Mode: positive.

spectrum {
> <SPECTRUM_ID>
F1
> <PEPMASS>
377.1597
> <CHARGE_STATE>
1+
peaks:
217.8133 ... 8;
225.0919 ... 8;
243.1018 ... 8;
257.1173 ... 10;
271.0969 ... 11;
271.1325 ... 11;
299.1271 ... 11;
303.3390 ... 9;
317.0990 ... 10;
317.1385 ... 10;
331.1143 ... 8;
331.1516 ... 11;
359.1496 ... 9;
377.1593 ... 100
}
Composition C20H25O7+; not identified further. Confidence 0.99. Observed at 7.8 min.
Assigned peaks: 225.0919 C15H13O2+; 243.1018 C15H15O3+; 257.1173 C16H17O3+; 271.0969 C16H15O4+; 317.1385 C18H21O5+; 359.1496 C20H23O6+; 377.1593 C20H25O7+ precursor

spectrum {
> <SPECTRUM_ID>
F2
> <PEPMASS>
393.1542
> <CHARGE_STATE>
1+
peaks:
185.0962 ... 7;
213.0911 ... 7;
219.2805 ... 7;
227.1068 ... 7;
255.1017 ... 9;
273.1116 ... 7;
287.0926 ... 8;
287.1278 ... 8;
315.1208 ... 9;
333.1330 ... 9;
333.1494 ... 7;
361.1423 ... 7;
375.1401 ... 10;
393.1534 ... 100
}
Best ion formula, uncertain: C20H25O8+. Confidence 0.87. Observed at 7.8 min.
Assigned peaks: 185.0962 C13H13O+; 213.0911 C14H13O2+; 227.1068 C15H15O2+; 255.1017 C16H15O3+; 287.0926 C16H15O5+; 287.1278 C17H19O4+; 393.1534 C20H25O8+ precursor

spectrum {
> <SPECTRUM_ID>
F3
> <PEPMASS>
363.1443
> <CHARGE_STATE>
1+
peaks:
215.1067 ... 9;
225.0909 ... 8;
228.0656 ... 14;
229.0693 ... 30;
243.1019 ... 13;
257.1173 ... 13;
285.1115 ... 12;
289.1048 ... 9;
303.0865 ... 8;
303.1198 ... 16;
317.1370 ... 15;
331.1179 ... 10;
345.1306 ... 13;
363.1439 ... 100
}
Composition C19H23O7+; not identified further. Confidence 0.91. Observed at 7.8 min.
Assigned peaks: 215.1067 C14H15O2+; 225.0909 C15H13O2+; 243.1019 C15H15O3+; 257.1173 C16H17O3+; 303.0865 C16H15O6+; 331.1179 C18H19O6+; 363.1439 C19H23O7+ precursor

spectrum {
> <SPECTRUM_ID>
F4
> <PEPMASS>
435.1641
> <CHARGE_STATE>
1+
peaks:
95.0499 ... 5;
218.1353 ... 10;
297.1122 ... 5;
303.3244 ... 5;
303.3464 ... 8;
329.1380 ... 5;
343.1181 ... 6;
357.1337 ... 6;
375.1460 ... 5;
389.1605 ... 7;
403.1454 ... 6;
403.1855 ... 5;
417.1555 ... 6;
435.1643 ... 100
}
Best ion formula, uncertain: C22H27O9+. A better scan would help confirm this. Confidence 0.79. Observed at 7.8 min.
Assigned peaks: 95.0499 C6H7O+; 297.1122 C18H17O4+; 343.1181 C19H19O6+; 357.1337 C20H21O6+; 375.1460 C20H23O7+; 389.1605 C21H25O7+; 417.1555 C22H25O8+; 435.1643 C22H27O9+ precursor

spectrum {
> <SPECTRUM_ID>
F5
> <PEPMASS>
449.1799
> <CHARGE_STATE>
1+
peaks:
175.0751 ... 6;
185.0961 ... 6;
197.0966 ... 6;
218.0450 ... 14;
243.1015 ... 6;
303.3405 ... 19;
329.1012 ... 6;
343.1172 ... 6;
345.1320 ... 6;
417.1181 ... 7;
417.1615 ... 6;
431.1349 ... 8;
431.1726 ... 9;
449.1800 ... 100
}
Best ion formula, uncertain: C23H29O9+. A better scan would help confirm this. Observed at 7.8 min.

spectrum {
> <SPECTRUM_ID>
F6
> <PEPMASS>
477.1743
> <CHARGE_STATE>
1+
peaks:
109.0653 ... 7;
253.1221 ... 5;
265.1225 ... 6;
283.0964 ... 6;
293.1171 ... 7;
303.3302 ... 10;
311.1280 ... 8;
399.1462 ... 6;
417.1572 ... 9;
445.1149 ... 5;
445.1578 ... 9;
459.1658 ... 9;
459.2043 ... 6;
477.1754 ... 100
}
Best ion formula, uncertain: C22H30NaO10+. A better scan would help confirm this. Confidence 0.61. Observed at 7.8 min.
Assigned peaks: 109.0653 C7H9O+; 253.1221 C17H17O2+; 293.1171 C19H17O3+; 311.1280 C19H19O4+; 399.1462 C22H23O7+; 477.1754 C22H30NaO10+ precursor

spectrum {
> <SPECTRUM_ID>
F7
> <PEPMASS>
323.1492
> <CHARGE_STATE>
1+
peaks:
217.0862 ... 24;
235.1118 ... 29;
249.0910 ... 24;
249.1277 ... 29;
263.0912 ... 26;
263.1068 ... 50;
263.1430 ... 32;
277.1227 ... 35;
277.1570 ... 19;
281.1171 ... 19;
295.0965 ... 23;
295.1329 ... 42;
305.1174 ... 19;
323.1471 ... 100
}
Composition C17H23O6+; not identified further. Another ion of the same compound would help confirm this. Observed at 7.8 min.

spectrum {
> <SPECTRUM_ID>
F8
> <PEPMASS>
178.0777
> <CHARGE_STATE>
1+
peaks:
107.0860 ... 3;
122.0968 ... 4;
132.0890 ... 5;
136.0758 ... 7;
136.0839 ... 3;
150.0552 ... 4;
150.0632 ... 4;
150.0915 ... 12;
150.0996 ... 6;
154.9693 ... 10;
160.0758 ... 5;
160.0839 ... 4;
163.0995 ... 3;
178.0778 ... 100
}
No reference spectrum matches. No confident formula. Observed at 7.8 min.

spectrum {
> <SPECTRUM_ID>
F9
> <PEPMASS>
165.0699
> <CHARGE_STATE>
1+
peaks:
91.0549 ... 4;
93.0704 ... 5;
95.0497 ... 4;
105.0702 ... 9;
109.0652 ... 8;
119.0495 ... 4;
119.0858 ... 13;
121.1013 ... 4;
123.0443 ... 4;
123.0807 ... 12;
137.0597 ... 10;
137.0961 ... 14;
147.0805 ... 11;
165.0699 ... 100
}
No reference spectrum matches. No confident formula. By mass alone: 91.0549 C7H7+. Commonly read as 91.0549 (benzyl or tropylium), though other structures fit. Observed at 7.9 min.

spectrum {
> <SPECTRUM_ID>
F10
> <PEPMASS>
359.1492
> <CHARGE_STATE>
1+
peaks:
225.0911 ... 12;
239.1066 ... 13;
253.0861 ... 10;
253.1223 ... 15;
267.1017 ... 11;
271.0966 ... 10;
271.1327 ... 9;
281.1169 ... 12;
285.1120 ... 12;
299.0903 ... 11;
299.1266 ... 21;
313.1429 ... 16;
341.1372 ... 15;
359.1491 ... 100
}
Composition C20H23O6+; not identified further. Confidence 1.00. Observed at 7.9 min.
Assigned peaks: 225.0911 C15H13O2+; 239.1066 C16H15O2+; 253.0861 C16H13O3+; 253.1223 C17H17O2+; 267.1017 C17H15O3+; 271.0966 C16H15O4+; 271.1327 C17H19O3+; 285.1120 C17H17O4+; 359.1491 C20H23O6+ precursor

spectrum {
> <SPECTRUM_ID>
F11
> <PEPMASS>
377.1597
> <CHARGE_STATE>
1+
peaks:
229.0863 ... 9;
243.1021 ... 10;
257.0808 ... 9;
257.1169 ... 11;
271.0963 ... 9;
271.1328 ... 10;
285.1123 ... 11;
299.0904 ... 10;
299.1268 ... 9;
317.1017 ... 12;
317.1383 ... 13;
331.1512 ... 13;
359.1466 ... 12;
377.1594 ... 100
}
Ion C20H25O7+, likely [M+H]+ of C20H24O7; structure open. Confidence 0.75. Observed at 7.9 min.
Assigned peaks: 229.0863 C14H13O3+; 243.1021 C15H15O3+; 257.0808 C15H13O4+; 271.0963 C16H15O4+; 271.1328 C17H19O3+; 285.1123 C17H17O4+; 317.1383 C18H21O5+; 377.1594 C20H25O7+ precursor

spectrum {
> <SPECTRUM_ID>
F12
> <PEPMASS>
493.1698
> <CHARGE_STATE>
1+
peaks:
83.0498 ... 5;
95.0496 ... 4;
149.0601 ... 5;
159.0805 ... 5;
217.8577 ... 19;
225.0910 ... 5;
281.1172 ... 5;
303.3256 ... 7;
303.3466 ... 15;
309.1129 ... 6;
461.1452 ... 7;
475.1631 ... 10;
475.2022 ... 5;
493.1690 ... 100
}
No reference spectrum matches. No confident formula. Neutral losses: CH4O to 461.1452. By mass alone: 159.0805 C11H11O+, 95.0496 C6H7O+, 83.0498 C5H7O+. Observed at 7.9 min.

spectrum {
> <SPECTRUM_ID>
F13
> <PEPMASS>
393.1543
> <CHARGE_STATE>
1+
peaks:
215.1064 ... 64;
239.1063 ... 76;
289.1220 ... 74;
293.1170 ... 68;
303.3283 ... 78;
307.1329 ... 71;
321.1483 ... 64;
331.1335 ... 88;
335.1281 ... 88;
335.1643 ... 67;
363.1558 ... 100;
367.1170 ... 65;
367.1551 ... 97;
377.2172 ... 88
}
Best ion formula, uncertain: C20H25O8+. Observed at 7.9 min.

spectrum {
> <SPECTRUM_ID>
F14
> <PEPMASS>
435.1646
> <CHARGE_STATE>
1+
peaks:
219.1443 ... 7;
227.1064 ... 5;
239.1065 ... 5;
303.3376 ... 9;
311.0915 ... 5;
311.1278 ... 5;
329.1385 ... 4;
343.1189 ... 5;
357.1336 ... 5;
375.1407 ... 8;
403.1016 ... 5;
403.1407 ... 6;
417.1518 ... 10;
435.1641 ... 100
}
Best ion formula, uncertain: C22H27O9+. Confidence 0.81. Observed at 7.9 min.
Assigned peaks: 227.1064 C15H15O2+; 239.1065 C16H15O2+; 311.1278 C19H19O4+; 329.1385 C19H21O5+; 343.1189 C19H19O6+; 357.1336 C20H21O6+; 403.1407 C21H23O8+; 435.1641 C22H27O9+ precursor
Structure candidates for C22H26O9 [M+H]+, most likely first: CC(=O)OC12OC3(C=C1C)OC(CC1C(C)C(=O)OC12)C1C(=O)OC2CC(C)(O)C3C21, p=0.19; Bielschowskysin, C=C1C(O)OC2C1CC(OC(C)=O)C13C(=O)OC4CC(C)(O)C(C41)C31C=C(C)C2(O)O1, p=0.03; not listed, p=0.78

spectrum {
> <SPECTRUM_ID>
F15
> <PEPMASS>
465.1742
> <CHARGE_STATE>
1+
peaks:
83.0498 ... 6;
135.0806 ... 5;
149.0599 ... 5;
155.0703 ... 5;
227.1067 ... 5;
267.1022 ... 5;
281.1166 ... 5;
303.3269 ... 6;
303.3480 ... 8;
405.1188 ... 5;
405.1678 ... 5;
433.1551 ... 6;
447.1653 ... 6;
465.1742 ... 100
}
Best ion formula, uncertain: C23H29O10+. A better scan would help confirm this. Confidence 0.70. Observed at 7.9 min.
Assigned peaks: 83.0498 C5H7O+; 135.0806 C9H11O+; 149.0599 C9H9O2+; 155.0703 C8H11O3+; 227.1067 C15H15O2+; 267.1022 C17H15O3+; 405.1188 C20H21O9+; 447.1653 C23H27O9+; 465.1742 C23H29O10+ precursor

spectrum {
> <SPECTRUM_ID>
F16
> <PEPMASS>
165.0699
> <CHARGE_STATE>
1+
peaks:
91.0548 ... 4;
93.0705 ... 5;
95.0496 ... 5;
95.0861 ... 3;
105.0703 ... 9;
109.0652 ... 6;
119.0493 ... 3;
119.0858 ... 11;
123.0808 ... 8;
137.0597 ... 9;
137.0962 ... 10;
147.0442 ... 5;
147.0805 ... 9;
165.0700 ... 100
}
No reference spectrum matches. No confident formula. By mass alone: 91.0548 C7H7+. Commonly read as 91.0548 (benzyl or tropylium), though other structures fit. Observed at 8.0 min.

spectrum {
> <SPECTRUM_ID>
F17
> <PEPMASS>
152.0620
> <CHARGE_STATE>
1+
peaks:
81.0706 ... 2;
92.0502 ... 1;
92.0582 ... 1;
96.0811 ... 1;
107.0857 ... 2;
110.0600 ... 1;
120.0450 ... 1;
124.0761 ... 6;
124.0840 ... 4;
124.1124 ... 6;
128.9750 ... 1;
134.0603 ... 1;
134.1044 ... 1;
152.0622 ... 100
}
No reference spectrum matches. No confident formula. Observed at 8.0 min.

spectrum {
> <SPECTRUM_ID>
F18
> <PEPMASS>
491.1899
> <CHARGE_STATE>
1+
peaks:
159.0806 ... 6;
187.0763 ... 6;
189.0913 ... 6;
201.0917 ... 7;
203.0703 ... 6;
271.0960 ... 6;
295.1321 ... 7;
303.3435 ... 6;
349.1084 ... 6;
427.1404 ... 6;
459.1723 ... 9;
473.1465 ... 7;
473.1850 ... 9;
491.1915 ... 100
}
Best ion formula, uncertain: C25H31O10+. A better scan would help confirm this. Confidence 0.71. Observed at 8.0 min.
Assigned peaks: 159.0806 C11H11O+; 187.0763 C12H11O2+; 189.0913 C12H13O2+; 201.0917 C13H13O2+; 203.0703 C12H11O3+; 427.1404 C23H23O8+; 491.1915 C25H31O10+ precursor

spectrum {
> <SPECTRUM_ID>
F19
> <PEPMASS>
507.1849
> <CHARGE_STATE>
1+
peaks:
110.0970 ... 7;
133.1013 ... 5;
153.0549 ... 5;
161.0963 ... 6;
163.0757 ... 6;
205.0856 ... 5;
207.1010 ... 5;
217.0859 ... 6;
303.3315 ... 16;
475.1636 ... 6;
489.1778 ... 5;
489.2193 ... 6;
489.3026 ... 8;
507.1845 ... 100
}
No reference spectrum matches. No confident formula. By mass alone: 161.0963 C11H13O+, 153.0549 C8H9O3+, 133.1013 C10H13+, 110.0970 C7H12N+. Observed at 8.0 min.

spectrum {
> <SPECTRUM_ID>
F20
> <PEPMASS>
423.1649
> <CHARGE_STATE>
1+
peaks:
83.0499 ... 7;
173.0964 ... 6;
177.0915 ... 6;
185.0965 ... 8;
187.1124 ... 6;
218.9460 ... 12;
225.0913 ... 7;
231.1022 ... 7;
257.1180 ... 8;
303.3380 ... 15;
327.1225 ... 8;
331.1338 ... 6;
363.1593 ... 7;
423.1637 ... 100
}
Best ion formula, uncertain: C21H27O9+. Confidence 0.57. Observed at 8.0 min.
Assigned peaks: 83.0499 C5H7O+; 173.0964 C12H13O+; 177.0915 C11H13O2+; 185.0965 C13H13O+; 187.1124 C13H15O+; 225.0913 C15H13O2+; 231.1022 C14H15O3+; 257.1180 C16H17O3+; 423.1637 C21H27O9+ precursor
Structure candidates for C21H26O9 [M+H]+, most likely first: CC(=O)OCC12C(C=C(C)C(=O)C1OC(C)=O)OC1C(OC(C)=O)CC2(C)C12CO2, p=0.20; CC(=O)OCC12C(=O)C(OC(C)=O)=C(C)CC1OC1C(OC(C)=O)CC2(C)C12CO2, p=0.05; not listed, p=0.75

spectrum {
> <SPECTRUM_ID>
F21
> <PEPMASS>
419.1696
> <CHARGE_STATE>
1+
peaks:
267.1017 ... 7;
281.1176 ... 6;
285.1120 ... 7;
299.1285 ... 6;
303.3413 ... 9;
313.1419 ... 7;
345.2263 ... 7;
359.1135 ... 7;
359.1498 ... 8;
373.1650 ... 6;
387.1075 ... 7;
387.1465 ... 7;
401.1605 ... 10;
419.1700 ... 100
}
Ion C22H27O8+, likely [M+H]+ of C22H26O8; structure open. Confidence 0.81. Observed at 8.0 min.
Assigned peaks: 267.1017 C17H15O3+; 281.1176 C18H17O3+; 285.1120 C17H17O4+; 299.1285 C18H19O4+; 359.1135 C19H19O7+; 359.1498 C20H23O6+; 373.1650 C21H25O6+; 401.1605 C22H25O7+; 419.1700 C22H27O8+ precursor

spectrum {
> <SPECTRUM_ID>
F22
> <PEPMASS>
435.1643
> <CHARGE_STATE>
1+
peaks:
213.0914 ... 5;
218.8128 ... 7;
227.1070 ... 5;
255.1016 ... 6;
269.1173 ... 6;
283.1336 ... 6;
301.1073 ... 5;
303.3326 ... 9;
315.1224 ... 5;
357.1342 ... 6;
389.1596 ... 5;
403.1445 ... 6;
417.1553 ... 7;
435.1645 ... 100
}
Best ion formula, uncertain: C22H27O9+. A better scan would help confirm this. Confidence 0.85. Observed at 8.0 min.
Assigned peaks: 213.0914 C14H13O2+; 227.1070 C15H15O2+; 255.1016 C16H15O3+; 269.1173 C17H17O3+; 283.1336 C18H19O3+; 301.1073 C17H17O5+; 357.1342 C20H21O6+; 389.1596 C21H25O7+; 417.1553 C22H25O8+; 435.1645 C22H27O9+ precursor

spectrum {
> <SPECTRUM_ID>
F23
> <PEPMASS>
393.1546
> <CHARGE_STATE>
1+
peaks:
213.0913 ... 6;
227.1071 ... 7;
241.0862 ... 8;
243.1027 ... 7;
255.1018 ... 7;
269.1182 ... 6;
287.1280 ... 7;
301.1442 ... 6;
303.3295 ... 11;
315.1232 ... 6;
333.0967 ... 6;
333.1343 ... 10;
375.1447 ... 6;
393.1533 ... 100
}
Ion C20H25O8+, likely [M+H]+ of C20H24O8; structure open. Confidence 0.86. Observed at 8.0 min.
Assigned peaks: 213.0913 C14H13O2+; 227.1071 C15H15O2+; 241.0862 C15H13O3+; 243.1027 C15H15O3+; 255.1018 C16H15O3+; 269.1182 C17H17O3+; 287.1280 C17H19O4+; 301.1442 C18H21O4+; 315.1232 C18H19O5+; 333.1343 C18H21O6+; 375.1447 C20H23O7+; 393.1533 C20H25O8+ precursor

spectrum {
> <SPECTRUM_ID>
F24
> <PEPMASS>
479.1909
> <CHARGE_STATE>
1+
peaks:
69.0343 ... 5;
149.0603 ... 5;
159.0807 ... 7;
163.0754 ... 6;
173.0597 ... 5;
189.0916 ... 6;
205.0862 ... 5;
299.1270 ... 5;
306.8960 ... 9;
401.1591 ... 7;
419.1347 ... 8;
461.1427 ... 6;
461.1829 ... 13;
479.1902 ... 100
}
Best ion formula, uncertain: C24H31O10+. Confidence 0.81. Observed at 8.0 min.
Assigned peaks: 69.0343 C4H5O+; 149.0603 C9H9O2+; 159.0807 C11H11O+; 163.0754 C10H11O2+; 173.0597 C11H9O2+; 189.0916 C12H13O2+; 205.0862 C12H13O3+; 419.1347 C21H23O9+; 461.1829 C24H29O9+; 479.1902 C24H31O10+ precursor

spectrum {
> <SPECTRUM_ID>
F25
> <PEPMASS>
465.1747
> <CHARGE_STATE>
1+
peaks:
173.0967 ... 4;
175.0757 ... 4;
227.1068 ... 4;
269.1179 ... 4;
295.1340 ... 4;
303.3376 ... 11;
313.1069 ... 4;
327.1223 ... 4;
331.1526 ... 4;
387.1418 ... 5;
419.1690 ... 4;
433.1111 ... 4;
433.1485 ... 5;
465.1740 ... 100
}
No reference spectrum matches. No confident formula. Neutral losses: CH4O to 433.1485. Observed at 8.0 min.

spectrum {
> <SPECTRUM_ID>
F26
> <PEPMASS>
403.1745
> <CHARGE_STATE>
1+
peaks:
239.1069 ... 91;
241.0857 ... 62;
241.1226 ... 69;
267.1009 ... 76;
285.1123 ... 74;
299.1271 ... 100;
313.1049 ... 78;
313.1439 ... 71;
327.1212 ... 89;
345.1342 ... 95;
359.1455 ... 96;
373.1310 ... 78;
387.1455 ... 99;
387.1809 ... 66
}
Likely metal adduct ion. Confidence 0.70. Observed at 8.0 min.

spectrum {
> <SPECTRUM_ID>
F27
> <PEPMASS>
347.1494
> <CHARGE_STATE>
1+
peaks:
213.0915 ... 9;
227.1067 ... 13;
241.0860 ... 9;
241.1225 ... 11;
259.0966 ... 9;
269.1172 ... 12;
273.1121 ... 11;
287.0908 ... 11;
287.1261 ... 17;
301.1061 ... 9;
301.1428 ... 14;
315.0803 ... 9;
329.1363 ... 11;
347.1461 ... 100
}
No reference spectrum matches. No confident formula. Observed at 8.0 min.

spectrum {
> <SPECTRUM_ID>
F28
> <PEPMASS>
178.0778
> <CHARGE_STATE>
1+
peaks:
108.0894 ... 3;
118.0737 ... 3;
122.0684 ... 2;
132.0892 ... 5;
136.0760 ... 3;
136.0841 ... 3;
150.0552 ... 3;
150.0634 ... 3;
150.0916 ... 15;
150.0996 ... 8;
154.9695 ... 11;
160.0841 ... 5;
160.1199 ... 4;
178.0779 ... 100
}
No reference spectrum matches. No confident formula. Observed at 8.1 min.

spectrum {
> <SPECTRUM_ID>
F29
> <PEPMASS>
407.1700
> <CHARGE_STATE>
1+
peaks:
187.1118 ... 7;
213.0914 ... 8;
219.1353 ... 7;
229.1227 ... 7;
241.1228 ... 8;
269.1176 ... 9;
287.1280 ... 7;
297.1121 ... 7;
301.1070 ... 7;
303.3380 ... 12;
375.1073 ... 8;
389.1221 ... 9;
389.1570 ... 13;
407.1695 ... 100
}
Ion C21H27O8+, likely [M+H]+ of C21H26O8; structure open. Confidence 0.91. Observed at 8.1 min.
Assigned peaks: 187.1118 C13H15O+; 213.0914 C14H13O2+; 229.1227 C15H17O2+; 241.1228 C16H17O2+; 269.1176 C17H17O3+; 287.1280 C17H19O4+; 297.1121 C18H17O4+; 301.1070 C17H17O5+; 407.1695 C21H27O8+ precursor
Structure candidates for C21H26O8 [M+H]+, most likely first: Ailantinol A, COC(=O)C(C)C1CC(=O)OC2CC3C(C)=CC(=O)C(O)C3(C)C3C(=O)OCC213, p=0.40; not listed, p=0.60

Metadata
Listed for the study as a whole: Synechococcus, environmental samples
Mass spectrometer: Orbitrap QExactive HF
Study design: Interlaboratory comparison of LC-MS/MS analysis of marine dissolved organic matter and algal extracts. Samples include algal extract, a marine DOM mixture, and their mixtures at different ratios, with blanks and QC.
Preparation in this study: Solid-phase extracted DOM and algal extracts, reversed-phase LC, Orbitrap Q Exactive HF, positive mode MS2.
Material: mixture of algal extract and marine DOM
Project: DOM Interlab-LCMS 2021 - lab15
